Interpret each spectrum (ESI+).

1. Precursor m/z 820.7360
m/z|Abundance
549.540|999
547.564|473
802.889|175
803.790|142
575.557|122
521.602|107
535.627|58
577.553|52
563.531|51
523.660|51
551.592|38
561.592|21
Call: Ion formula probably C51H98NO6+. This scan alone may not settle the call. Much of the strong signal is not assigned to this ion. It comes off at 27.7 min.

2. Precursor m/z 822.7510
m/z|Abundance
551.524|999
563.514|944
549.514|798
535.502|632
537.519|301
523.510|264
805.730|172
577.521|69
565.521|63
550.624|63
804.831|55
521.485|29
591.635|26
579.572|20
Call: Ion formula probably C51H100NO6+. This scan alone may not settle the call. It comes off at 27.7 min.

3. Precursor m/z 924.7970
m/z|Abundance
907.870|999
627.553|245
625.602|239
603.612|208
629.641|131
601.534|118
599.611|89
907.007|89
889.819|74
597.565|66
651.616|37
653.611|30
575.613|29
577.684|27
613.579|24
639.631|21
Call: Ion formula probably C59H106NO6+. Much of the strong signal is not assigned to this ion. It comes off at 27.7 min.

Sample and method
Source given for the study: soil microbial community
Acquired on: LTQ Orbitrap Velos Pro
Preparation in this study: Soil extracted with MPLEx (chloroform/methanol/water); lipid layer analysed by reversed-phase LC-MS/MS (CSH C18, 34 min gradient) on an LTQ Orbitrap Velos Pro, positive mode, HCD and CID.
This injection: time: 0 min after wet-up; method: LC-MS/MS positive mode, reversed-phase lipidomics; treatment: dry soil, no rewetting; material: arid grassland soil
Title: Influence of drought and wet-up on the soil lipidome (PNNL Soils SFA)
